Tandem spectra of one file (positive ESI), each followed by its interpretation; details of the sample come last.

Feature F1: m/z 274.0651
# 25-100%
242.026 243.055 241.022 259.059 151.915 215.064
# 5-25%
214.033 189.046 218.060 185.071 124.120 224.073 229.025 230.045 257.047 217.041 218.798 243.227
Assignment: Tentative composition C13H12N3O2S+. A better scan would help confirm this. Some main peaks are unassigned, so the spectrum may be mixed. Retention time: 16.6 min.

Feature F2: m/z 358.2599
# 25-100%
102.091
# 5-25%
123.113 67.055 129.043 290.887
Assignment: By mass alone: 67.055 C5H7+. Tentative formulas, best first: C19H36NO5+ (72% of fragment height). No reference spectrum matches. Retention time: 16.7 min.

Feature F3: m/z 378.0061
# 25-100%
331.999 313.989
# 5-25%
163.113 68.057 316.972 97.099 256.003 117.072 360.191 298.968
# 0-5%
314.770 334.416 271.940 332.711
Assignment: Mass differences fit CH2O2 to 331.999, CH2O2 + H2O to 313.989. No confident formula. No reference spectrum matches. Retention time: 16.9 min.

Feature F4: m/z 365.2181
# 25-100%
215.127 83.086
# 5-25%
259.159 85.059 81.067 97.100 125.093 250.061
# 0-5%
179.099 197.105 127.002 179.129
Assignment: By mass alone: 97.100 C7H13+, 83.086 C6H11+. No confident formula. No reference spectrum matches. Retention time: 16.9 min.

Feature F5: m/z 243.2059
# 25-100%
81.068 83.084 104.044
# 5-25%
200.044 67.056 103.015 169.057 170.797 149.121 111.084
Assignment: By mass alone: 83.084 C6H11+, 67.056 C5H7+. No confident formula. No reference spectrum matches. Retention time: 16.9 min.

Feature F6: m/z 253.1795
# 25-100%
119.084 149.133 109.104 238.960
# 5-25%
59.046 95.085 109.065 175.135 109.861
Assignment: Tentative composition C15H25O3+. Retention time: 17.0 min.
Assigned peaks: 95.085 = C7H11+ (loss of C8H14O3); 109.065 = C7H9O+ (loss of C8H16O2); 119.084 = C9H11+ (loss of C6H14O3); 149.133 = C11H17+ (loss of C4H8O3)
Chance of each structure for C15H24O3 [M+H]+: CC(=O)C12CC(C)(C)C(CCC1C)C2CC(=O)O, p=0.13; Helminthosporic acid, CC1=C(C(=O)O)C2C(C(C)C)CCC1(C)C2CO, p=0.07; none of these, p=0.80

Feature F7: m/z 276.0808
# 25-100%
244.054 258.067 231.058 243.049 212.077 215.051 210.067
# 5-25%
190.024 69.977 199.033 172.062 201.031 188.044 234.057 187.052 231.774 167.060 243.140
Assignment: Tentatively Collismycin A, COc1cc(-c2ccccn2)nc(C=NO)c1SC or a related isomer (C13H13N3O2S, [M+H]+). Class: Pyridines and derivatives. Retention time: 17.2 min.
Assigned peaks: 167.060 = C11H7N2+ (loss of C2H7NO2S); 187.052 = C7H11N2O2S+ (loss of C6H3N); 188.044 = C9H6N3O2+ (loss of C4H8S); 199.033 = C11H7N2S+ (loss of C2H7NO2); 210.067 = C12H8N3O+ (loss of CH6OS); 231.058 = C12H11N2OS+ (loss of CH3NO); 234.057 = C12H12NO2S+ (loss of CH2N2); 244.054 = C12H10N3OS+ (loss of CH4O); 258.067 = C13H12N3OS+ (loss of H2O)
Chance of each structure for C13H13N3O2S [M+H]+: Collismycin A, COc1cc(-c2ccccn2)nc(C=NO)c1SC, p=0.36; none of these, p=0.64

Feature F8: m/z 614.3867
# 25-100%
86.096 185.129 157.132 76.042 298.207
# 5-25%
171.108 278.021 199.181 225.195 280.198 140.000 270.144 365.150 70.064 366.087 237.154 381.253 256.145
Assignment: By mass alone: 86.096 C5H12N+, 70.064 C4H8N+. Possible markers: 86.096 (leucine or isoleucine immonium). No confident formula. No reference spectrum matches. Retention time: 17.2 min.

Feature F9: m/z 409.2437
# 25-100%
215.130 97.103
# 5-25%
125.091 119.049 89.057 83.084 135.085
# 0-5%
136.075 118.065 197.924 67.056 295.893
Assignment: Composition C19H37O9+; not identified further. A better scan would help confirm this. Some main peaks are unassigned, so the spectrum may be mixed. Retention time: 17.3 min.

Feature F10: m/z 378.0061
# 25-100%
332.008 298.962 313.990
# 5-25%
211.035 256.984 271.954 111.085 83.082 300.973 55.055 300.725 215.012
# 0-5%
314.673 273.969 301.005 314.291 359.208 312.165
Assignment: Mass differences fit CH2O2 + H2O to 313.990. By mass alone: 55.055 C4H7+. No confident formula. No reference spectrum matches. Retention time: 17.5 min.

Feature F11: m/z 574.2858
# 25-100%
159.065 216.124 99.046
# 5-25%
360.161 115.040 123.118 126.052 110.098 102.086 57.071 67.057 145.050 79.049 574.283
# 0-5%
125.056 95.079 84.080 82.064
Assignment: Tentative composition C27H44NO12+. A better scan would help confirm this. Retention time: 17.7 min.
Assigned peaks: 57.071 = C4H9+; 84.080 = C5H10N+; 99.046 = C5H7O2+; 115.040 = C5H7O3+; 123.118 = C9H15+; 145.050 = C6H9O4+; 159.065 = C7H11O4+; 216.124 = C10H18NO4+; 574.283 = C27H44NO12+ precursor

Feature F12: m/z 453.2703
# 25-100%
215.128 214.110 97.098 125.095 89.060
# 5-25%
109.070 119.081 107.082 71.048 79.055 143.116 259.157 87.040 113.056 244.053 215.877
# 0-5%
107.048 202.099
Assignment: Likely formula C21H40O10 ([M+H]+, ion C21H41O10+). A better scan would help confirm this. Retention time: 17.8 min.
Assigned peaks: 71.048 = C4H7O+; 79.055 = C6H7+; 89.060 = C4H9O2+; 107.048 = C7H7O+; 125.095 = C8H13O+; 215.128 = C11H19O4+
Chance of each structure for C21H40O10 [M+H]+: O=C(CCCCCCCC(=O)OCCOCCOCCO)OCCOCCOCCO (in silico), p=0.06; O=C(CCCCCCCC(=O)OCCOCCOCCOCCO)OCCOCCO (in silico), p=0.05; none of these, p=0.89

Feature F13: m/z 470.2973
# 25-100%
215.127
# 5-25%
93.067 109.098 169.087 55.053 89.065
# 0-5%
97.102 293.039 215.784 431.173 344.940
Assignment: Likely formula C21H40O10 ([M+NH4]+, ion C21H44NO10+). A better scan would help confirm this. Retention time: 17.8 min.
Assigned peaks: 55.053 = C4H7+; 169.087 = C9H13O3+; 215.127 = C11H19O4+
Chance of each structure for C21H40O10 [M+NH4]+: O=C(O)CCCCCCCC(=O)OCCOCCOCCOCCOCCOCCO (in silico), p=0.15; none of these, p=0.85

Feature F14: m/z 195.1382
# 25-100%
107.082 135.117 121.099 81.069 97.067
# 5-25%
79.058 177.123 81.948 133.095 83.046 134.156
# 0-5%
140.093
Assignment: Likely formula C12H18O2 ([M+H]+, ion C12H19O2+). Some main peaks are unassigned, so the spectrum may be mixed. Retention time: 17.8 min.

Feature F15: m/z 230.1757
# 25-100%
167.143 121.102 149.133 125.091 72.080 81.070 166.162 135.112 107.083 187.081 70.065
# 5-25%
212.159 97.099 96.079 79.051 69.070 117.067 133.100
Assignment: Likely formula C12H23NO3 ([M+H]+, ion C12H24NO3+). Retention time: 17.9 min.
Assigned peaks: 69.070 = C5H9+ (loss of C7H15NO3); 70.065 = C4H8N+ (loss of C8H16O3); 72.080 = C4H10N+ (loss of C8H14O3); 81.070 = C6H9+ (loss of C6H15NO3); 96.079 = C6H10N+ (loss of C6H14O3); 121.102 = C9H13+ (loss of C3H11NO3); 133.100 = C10H13+ (loss of C2H11NO3); 149.133 = C11H17+ (loss of CH7NO3); 167.143 = C11H19O+ (loss of CH5NO2)

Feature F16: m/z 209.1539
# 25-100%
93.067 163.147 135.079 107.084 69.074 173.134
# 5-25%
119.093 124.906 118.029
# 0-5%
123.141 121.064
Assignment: Composition C13H21O2+; not identified further. Some main peaks are unassigned, so the spectrum may be mixed. Retention time: 18.2 min.

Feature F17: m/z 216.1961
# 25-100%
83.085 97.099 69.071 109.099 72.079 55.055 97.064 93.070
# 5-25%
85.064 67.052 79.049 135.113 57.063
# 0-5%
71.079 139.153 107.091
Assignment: Likely formula C12H25NO2 ([M+H]+, ion C12H26NO2+). Retention time: 18.3 min.
Assigned peaks: 55.055 = C4H7+ (loss of C8H19NO2); 69.071 = C5H9+ (loss of C7H17NO2); 72.079 = C4H10N+ (loss of C8H16O2); 83.085 = C6H11+ (loss of C6H15NO2); 85.064 = C5H9O+ (loss of C7H17NO); 93.070 = C7H9+ (loss of C5H17NO2); 97.064 = C6H9O+ (loss of C6H17NO); 109.099 = C8H13+ (loss of C4H13NO2)

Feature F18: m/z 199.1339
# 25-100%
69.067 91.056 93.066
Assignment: Tentative composition C11H19O3+. This ion alone may not settle the call. Some main peaks are unassigned, so the spectrum may be mixed. Retention time: 18.6 min.

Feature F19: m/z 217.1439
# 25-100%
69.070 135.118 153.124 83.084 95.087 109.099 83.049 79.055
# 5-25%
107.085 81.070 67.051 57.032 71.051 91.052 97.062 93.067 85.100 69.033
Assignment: Likely Undecanedioic acid, O=C(O)CCCCCCCCCC(=O)O (C11H20O4, [M+H]+). Retention time: 18.6 min.
Assigned peaks: 57.032 = C3H5O+ (loss of C8H16O3); 69.033 = C4H5O+ (loss of C7H16O3); 69.070 = C5H9+ (loss of C6H12O4); 79.055 = C6H7+ (loss of C5H14O4); 81.070 = C6H9+ (loss of C5H12O4); 83.049 = C5H7O+ (loss of C6H14O3); 83.084 = C6H11+ (loss of C5H10O4); 85.100 = C6H13+ (loss of C5H8O4); 95.087 = C7H11+ (loss of C4H10O4); 107.085 = C8H11+ (loss of C3H10O4); 135.118 = C10H15+ (loss of CH6O4)
Chance of each structure for C11H20O4 [M+H]+: Undecanedioic acid, O=C(O)CCCCCCCCCC(=O)O, p=0.82; none of these, p=0.18

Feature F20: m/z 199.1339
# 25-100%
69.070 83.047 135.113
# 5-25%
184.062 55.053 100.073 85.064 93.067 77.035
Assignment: Composition C11H19O3+; not identified further. A better scan would help confirm this. Retention time: 18.7 min.
Assigned peaks: 55.053 = C4H7+ (loss of C7H12O3); 69.070 = C5H9+ (loss of C6H10O3); 85.064 = C5H9O+ (loss of C6H10O2)
Chance of each structure for C11H20O4 [M+H-H2O]+: Undecanedioic acid, O=C(O)CCCCCCCCCC(=O)O, p=0.10; none of these, p=0.90

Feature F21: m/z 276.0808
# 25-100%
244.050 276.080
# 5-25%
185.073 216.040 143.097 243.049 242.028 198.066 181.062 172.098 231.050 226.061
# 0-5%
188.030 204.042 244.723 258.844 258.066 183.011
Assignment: Tentative composition C13H14N3O2S+. Some main peaks are unassigned, so the spectrum may be mixed. Retention time: 19.0 min.

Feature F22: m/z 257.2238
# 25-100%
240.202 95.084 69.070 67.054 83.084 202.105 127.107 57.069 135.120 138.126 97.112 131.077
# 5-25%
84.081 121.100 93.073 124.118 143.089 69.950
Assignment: By mass alone: 84.081 C5H10N+, 83.084 C6H11+, 69.070 C5H9+, 57.069 C4H9+. Possible markers: 84.081 (lysine or pipecolate immonium). No confident formula. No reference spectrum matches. Retention time: 19.1 min.

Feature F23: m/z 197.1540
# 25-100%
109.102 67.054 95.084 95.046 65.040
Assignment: Likely formula C12H20O2 ([M+H]+, ion C12H21O2+). Retention time: 19.2 min.
Assigned peaks: 65.040 = C5H5+ (loss of C7H16O2); 67.054 = C5H7+ (loss of C7H14O2); 95.084 = C7H11+ (loss of C5H10O2); 109.102 = C8H13+ (loss of C4H8O2)
Chance of each structure for C12H20O2 [M+H]+: Isopropyl 2,4-dimethyl-2E,4E-heptadienoate, CCC=C(C)C=C(C)C(=O)OC(C)C, p=0.28; none of these, p=0.72

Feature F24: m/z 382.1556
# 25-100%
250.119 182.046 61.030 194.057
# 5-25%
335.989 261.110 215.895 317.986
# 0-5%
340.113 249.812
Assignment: Likely CSc1nc(NCC=C(C)C)c2ncn(C3OC(CO)C(O)C3O)c2n1 (C16H23N5O4S, [M+H]+). Class: Purine nucleosides. A better scan would help confirm this. Retention time: 19.5 min.
Assigned peaks: 194.057 = C8H8N3O3+ (loss of C8H16N2OS)
Chance of each structure for C16H23N5O4S [M+H]+: CSc1nc(NCC=C(C)C)c2ncn(C3OC(CO)C(O)C3O)c2n1, p=0.70; none of these, p=0.30

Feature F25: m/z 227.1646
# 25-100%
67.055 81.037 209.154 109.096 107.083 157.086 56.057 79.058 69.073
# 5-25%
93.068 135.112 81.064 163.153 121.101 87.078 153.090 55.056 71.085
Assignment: Likely formula C13H22O3 ([M+H]+, ion C13H23O3+). Some main peaks are unassigned, so the spectrum may be mixed. Retention time: 19.8 min.

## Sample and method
Organism or sample type: Nocardia sp.
Instrument: 6530A Q-TOF LC/MS
Preparation in this study: Bacterial extracts at 300 ng/uL, 2 uL injection, reverse phase C18 LC, positive electrospray ionization on an Agilent 6530A Q-TOF.
Run details: strain: CC227C; latitude and longitude as deposited: 26.59 N, 102.03 W
Project: Mexican Actinobacterial Isolates
